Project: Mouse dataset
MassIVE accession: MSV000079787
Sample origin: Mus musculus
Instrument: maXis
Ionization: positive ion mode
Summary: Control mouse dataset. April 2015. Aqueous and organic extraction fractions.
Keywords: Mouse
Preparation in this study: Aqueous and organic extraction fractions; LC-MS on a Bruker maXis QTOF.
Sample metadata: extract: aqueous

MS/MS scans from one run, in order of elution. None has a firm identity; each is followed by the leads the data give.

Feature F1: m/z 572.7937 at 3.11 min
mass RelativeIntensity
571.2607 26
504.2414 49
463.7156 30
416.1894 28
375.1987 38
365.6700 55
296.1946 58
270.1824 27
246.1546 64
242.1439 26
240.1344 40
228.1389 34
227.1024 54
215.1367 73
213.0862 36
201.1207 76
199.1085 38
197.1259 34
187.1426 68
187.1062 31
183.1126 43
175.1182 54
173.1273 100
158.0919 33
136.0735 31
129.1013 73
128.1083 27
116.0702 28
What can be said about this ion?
Small ions: 158.0919 C6H12N3O2+, 116.0702 C5H10NO2+.

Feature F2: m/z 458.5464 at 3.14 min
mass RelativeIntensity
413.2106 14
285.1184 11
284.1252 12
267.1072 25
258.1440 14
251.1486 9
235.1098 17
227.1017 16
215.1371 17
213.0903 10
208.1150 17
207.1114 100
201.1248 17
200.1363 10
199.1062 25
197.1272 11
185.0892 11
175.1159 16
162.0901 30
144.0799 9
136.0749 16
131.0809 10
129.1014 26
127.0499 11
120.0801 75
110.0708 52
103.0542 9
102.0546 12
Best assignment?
Small ions: 136.0749 C8H10NO+, 131.0809 C5H11N2O2+, 127.0499 C5H7N2O2+, 110.0708 C5H8N3+, 102.0546 C4H8NO2+. Often a marker: 136.0749 (tyrosine immonium), 110.0708 (histidine immonium); isomers are possible.

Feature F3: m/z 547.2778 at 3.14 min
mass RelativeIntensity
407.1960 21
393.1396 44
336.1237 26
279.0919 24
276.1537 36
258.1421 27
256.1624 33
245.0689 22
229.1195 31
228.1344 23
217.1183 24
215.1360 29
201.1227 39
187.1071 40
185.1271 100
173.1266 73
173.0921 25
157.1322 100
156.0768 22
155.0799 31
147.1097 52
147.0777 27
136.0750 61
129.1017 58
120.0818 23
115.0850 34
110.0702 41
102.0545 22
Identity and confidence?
Tentative composition C32H39N2O6+. The call may need more than this one scan. (p = 0.56).
Candidates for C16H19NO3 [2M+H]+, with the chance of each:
- O=C(C=CC=Cc1ccc(O)c(O)c1)N1CCCCC1 (0.30)
- not listed (0.70)

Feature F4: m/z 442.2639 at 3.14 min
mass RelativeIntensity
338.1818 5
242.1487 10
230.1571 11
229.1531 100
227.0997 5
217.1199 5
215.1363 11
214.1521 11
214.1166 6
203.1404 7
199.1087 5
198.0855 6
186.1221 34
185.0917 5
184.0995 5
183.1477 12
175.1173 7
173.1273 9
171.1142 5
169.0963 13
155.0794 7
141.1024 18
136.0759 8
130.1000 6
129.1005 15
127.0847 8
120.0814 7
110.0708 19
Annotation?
Main product ions: 229.1531 C11H21N2O3+, 186.1221 C8H16N3O2+, 183.1477 C10H19N2O+, 169.0963 C8H13N2O2+, 141.1024 C7H13N2O+, 110.0708 C5H8N3+. C20H36N5O6+; most likely C20H35N5O6 as [M+H]+. No structure assigned. (p = 0.87).
Candidates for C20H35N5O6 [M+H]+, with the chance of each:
- CCC(C)C(NC(=O)C1CCCN1C(=O)C(NC(=O)C(N)CC(N)=O)C(C)C)C(=O)O (in silico) (0.11)
- CC(C)CC(NC(=O)C1CCCN1C(=O)C(NC(=O)C(N)CC(N)=O)C(C)C)C(=O)O (in silico) (0.07)
- not listed (0.82)

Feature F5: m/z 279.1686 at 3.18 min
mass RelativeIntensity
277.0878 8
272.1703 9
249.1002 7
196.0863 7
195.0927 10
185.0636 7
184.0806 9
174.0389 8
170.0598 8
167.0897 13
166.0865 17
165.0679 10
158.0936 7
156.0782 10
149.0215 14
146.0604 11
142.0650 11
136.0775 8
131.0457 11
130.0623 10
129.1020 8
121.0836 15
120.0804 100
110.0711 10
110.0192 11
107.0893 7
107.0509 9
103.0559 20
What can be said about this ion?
Composition C15H23N2O3+; not identified further. A better scan would help confirm this.

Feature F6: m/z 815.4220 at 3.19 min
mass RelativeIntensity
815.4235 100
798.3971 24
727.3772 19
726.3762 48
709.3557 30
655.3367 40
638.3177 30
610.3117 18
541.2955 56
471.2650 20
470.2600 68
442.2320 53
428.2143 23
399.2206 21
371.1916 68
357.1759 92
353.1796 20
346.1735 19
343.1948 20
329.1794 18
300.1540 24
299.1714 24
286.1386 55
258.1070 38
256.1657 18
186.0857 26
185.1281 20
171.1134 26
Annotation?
Peaks explained: 726.3762 C31H52N9O11+, 655.3367 C28H47N8O10+, 286.1386 C12H20N3O5+. Tentative composition C34H59N10O13+. (p = 0.69)

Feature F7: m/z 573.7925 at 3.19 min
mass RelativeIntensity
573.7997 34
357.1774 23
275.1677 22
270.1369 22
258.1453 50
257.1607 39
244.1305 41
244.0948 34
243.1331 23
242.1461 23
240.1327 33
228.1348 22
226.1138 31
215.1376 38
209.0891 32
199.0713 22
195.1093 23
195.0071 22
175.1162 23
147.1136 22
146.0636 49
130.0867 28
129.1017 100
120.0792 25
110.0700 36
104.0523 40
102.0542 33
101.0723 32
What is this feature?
Small ions: 102.0542 C4H8NO2+.

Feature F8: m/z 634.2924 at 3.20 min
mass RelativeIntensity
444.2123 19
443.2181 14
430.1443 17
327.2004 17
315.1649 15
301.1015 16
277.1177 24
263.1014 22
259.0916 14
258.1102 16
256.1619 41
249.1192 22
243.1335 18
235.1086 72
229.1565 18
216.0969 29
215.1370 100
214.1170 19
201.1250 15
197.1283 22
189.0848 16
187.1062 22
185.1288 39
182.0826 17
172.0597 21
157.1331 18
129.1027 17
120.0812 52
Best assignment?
Small ions: 172.0597 C7H10NO4+, 157.1331 C8H17N2O+.

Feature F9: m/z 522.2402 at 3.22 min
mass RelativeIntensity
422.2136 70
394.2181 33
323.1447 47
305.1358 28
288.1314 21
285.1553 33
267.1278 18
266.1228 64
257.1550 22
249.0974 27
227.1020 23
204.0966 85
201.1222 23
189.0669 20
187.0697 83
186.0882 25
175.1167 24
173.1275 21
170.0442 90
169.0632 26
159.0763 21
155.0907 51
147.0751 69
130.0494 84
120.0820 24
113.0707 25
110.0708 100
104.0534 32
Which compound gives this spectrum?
Small ions: 173.1275 C8H17N2O2+, 170.0442 C7H8NO4+, 130.0494 C5H8NO3+, 113.0707 C5H9N2O+, 110.0708 C5H8N3+. Often a marker: 110.0708 (histidine immonium); isomers are possible.

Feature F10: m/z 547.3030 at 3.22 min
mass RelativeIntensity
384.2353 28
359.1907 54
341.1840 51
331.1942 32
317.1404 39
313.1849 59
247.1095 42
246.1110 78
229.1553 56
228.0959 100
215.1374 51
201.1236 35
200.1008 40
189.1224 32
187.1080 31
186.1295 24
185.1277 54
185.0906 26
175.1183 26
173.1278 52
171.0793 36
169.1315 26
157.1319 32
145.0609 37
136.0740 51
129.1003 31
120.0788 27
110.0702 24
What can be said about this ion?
Small ions: 173.1278 C8H17N2O2+, 110.0702 C5H8N3+. Often a marker: 110.0702 (histidine immonium); isomers are possible.

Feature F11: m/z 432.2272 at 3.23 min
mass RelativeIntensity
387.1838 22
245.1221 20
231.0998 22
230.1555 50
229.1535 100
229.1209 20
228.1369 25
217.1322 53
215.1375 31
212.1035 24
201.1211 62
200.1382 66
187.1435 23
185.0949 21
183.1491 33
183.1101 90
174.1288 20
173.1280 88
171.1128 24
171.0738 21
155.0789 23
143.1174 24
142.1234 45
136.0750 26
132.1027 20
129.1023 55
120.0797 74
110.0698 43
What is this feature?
Small ions: 173.1280 C8H17N2O2+, 143.1174 C7H15N2O+, 136.0750 C8H10NO+. Often a marker: 136.0750 (tyrosine immonium); isomers are possible.

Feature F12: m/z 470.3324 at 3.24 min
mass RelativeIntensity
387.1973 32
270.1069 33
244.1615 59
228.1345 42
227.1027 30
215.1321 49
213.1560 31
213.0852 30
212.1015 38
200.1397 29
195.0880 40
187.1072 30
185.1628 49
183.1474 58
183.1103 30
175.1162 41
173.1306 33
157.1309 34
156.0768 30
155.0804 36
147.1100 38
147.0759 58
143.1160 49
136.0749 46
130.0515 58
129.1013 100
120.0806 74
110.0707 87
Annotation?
Small ions: 147.0759 C5H11N2O3+, 136.0749 C8H10NO+, 110.0707 C5H8N3+. Often a marker: 136.0749 (tyrosine immonium), 110.0707 (histidine immonium); isomers are possible.

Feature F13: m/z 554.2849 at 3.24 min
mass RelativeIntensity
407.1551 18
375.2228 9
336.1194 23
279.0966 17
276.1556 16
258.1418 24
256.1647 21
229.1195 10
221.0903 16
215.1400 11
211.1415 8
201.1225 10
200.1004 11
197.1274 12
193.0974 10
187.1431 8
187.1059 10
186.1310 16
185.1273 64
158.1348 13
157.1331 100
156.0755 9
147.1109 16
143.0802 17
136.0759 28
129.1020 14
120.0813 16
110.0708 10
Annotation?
Small ions: 157.1331 C8H17N2O+, 156.0755 C6H10N3O2+, 110.0708 C5H8N3+.

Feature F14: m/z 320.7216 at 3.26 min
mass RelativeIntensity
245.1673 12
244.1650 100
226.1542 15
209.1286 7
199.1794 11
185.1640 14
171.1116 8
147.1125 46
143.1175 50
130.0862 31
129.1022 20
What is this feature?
Not annotated.

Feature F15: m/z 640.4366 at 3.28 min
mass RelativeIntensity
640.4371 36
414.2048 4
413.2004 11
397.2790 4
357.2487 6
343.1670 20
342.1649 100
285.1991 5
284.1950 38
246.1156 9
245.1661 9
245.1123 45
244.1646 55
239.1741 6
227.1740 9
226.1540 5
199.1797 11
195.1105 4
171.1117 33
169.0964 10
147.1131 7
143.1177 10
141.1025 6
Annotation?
Tentative composition C31H58N7O7+. (p = 0.69)

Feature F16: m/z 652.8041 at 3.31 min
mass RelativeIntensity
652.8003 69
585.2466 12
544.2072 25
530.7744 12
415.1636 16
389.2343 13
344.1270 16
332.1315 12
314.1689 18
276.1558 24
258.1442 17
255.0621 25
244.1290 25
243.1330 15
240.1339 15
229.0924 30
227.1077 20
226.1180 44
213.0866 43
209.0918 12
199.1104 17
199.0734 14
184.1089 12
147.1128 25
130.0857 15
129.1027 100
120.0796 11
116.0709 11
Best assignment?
Small ions: 130.0857 C6H12NO2+.

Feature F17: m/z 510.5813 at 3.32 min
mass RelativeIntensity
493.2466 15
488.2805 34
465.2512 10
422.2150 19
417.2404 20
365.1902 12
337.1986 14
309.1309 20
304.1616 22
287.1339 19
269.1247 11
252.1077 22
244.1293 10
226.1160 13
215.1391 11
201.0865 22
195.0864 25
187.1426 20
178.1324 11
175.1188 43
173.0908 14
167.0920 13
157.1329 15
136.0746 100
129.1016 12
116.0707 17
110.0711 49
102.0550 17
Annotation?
Small ions: 173.0908 C7H13N2O3+, 157.1329 C8H17N2O+, 116.0707 C5H10NO2+, 110.0711 C5H8N3+, 102.0550 C4H8NO2+. Often a marker: 110.0711 (histidine immonium); isomers are possible.

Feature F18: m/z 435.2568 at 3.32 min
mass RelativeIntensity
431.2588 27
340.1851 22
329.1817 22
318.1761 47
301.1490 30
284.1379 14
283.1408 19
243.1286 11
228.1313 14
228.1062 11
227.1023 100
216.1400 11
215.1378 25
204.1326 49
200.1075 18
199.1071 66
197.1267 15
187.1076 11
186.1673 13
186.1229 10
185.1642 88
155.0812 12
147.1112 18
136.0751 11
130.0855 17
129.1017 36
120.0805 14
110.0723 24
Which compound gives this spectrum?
Small ions: 155.0812 C7H11N2O2+, 136.0751 C8H10NO+, 130.0855 C6H12NO2+.

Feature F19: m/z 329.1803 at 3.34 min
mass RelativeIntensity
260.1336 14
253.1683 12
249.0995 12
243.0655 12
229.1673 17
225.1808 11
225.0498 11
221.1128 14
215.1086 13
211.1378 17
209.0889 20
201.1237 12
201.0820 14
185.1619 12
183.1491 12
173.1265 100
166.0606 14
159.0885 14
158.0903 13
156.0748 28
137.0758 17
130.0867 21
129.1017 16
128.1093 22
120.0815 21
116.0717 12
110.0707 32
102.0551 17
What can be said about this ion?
Tentative composition C14H25N4O5+. The call may need more than this one scan.
